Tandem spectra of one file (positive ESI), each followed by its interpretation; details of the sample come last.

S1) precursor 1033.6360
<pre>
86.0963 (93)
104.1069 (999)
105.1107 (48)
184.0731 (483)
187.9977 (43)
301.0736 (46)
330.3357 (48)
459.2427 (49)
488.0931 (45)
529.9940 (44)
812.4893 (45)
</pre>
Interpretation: Fragments with one fitting formula: 104.1069 C5H14NO+, 86.0963 C5H12N+. Commonly read as 104.1069 (choline), though other structures fit. No confident formula. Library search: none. tR 6.2 min. Collision energy 27.5.

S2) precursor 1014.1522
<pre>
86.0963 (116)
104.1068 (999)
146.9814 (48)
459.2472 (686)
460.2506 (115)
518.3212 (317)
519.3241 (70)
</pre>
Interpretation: Fragments with one fitting formula: 104.1068 C5H14NO+, 86.0963 C5H12N+. Commonly read as 104.1068 (choline), though other structures fit. No confident formula. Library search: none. The spectrum may be mixed. tR 6.2 min. Collision energy 27.5.

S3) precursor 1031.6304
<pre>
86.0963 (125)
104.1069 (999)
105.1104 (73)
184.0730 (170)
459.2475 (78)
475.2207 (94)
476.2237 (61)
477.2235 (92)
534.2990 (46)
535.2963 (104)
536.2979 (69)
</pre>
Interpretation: Fragments with one fitting formula: 104.1069 C5H14NO+, 86.0963 C5H12N+. Commonly read as 104.1069 (choline), though other structures fit. No confident formula. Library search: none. tR 6.2 min. Collision energy 27.5.

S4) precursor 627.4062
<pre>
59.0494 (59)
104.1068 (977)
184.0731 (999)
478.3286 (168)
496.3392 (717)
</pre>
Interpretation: Fragments with one fitting formula: 104.1068 C5H14NO+, 59.0494 C3H7O+. Commonly read as 104.1068 (choline), though other structures fit. No confident formula. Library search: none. tR 6.2 min. Collision energy 27.5.

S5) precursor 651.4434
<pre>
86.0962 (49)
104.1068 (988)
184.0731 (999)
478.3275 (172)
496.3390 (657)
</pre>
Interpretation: Fragments with one fitting formula: 104.1068 C5H14NO+. Commonly read as 104.1068 (choline), though other structures fit. Ranked ion formulas (unconfirmed): C31H64N4O8P+ 0.41. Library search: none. tR 6.2 min. Collision energy 27.5.

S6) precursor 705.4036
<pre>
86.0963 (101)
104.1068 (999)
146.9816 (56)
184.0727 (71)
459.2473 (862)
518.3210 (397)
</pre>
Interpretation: Fragments with one fitting formula: 104.1068 C5H14NO+, 86.0963 C5H12N+. Commonly read as 104.1068 (choline), though other structures fit. No confident formula. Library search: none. tR 6.2 min. Collision energy 27.5.

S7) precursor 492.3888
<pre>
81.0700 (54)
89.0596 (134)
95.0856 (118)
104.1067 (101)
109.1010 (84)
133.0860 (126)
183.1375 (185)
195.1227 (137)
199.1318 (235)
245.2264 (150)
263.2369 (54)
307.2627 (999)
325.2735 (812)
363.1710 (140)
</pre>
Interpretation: Fragments with one fitting formula: 133.0860 C6H13O3+, 109.1010 C8H13+, 104.1067 C5H14NO+, 95.0856 C7H11+, 89.0596 C4H9O2+, 81.0700 C6H9+. Ranked ion formulas (unconfirmed): C26H54NO7+ 0.20. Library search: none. tR 6.2 min. Collision energy 27.5.

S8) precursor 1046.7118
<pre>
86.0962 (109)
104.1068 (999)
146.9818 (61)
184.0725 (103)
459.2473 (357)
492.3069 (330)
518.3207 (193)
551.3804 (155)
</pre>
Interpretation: Fragments with one fitting formula: 104.1068 C5H14NO+, 86.0962 C5H12N+. Commonly read as 104.1068 (choline), though other structures fit. No confident formula. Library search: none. tR 6.2 min. Collision energy 27.5.

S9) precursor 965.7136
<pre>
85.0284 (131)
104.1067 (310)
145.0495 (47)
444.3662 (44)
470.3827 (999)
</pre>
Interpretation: Fragments with one fitting formula: 104.1067 C5H14NO+, 85.0284 C4H5O2+. Commonly read as 104.1067 (choline), though other structures fit. No confident formula. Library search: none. tR 6.3 min. Collision energy 27.5.

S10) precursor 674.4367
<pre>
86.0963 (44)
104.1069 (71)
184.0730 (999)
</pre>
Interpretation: Likely the lipid PS 29:1 (C35H66NO10P, [M+H-H2O]+). tR 6.3 min. Collision energy 27.5.
Peaks:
104.1069 C5H14NO+
86.0963 C5H12N+

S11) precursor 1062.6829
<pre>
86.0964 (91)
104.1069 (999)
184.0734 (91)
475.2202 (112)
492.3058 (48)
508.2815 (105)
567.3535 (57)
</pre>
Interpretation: Fragments with one fitting formula: 104.1069 C5H14NO+, 86.0964 C5H12N+. Commonly read as 104.1069 (choline), though other structures fit. No confident formula. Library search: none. tR 6.3 min. Collision energy 27.5.

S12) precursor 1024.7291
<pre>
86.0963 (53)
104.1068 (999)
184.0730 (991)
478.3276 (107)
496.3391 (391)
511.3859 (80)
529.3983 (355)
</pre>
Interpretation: Fragments with one fitting formula: 104.1068 C5H14NO+, 86.0963 C5H12N+. Commonly read as 104.1068 (choline), though other structures fit. No confident formula. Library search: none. tR 6.3 min. Collision energy 27.5.

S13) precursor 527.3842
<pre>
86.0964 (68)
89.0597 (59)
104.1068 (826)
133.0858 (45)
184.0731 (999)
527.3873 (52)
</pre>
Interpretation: Fragments with one fitting formula: 104.1068 C5H14NO+, 89.0597 C4H9O2+, 86.0964 C5H12N+. Commonly read as 104.1068 (choline), though other structures fit. No confident formula. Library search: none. tR 6.3 min. Collision energy 27.5.

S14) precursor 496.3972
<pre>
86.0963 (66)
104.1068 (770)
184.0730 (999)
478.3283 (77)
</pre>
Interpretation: Fragments with one fitting formula: 104.1068 C5H14NO+, 86.0963 C5H12N+. Commonly read as 104.1068 (choline), though other structures fit. No confident formula. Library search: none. The spectrum may be mixed. tR 6.4 min. Collision energy 27.5.

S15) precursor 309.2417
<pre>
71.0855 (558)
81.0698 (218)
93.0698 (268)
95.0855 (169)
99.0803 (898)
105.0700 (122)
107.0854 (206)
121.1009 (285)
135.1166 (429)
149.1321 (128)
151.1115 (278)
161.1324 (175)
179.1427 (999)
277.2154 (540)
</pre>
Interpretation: A weak lead: FA 18:3;O methyl ester, C19H32O3, [M+H]+. tR 6.5 min. Collision energy 27.5.
Peaks:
277.2154 C18H29O2+ (loss of CH4O)
179.1427 C12H19O+ (loss of C7H14O2)
161.1324 C12H17+ (loss of C7H16O3)
151.1115 C10H15O+ (loss of C9H18O2)
149.1321 C11H17+ (loss of C8H16O3)
135.1166 C10H15+ (loss of C9H18O3)
121.1009 C9H13+ (loss of C10H20O3)
107.0854 C8H11+
105.0700 C8H9+
99.0803 C6H11O+
95.0855 C7H11+
93.0698 C7H9+
81.0698 C6H9+
71.0855 C5H11+

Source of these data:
MS platform: Thermo Q Exactive Orbitrap
Run type: pooled QC
Method: positive mode
Sample metadata: sample source: Heart; chromatography: Reversed phase; Imtakt Cadenza CD-C18 (150 x 2.1mm, 3um); material: Heart; genotype: CHCHD10 S55L Het
Title: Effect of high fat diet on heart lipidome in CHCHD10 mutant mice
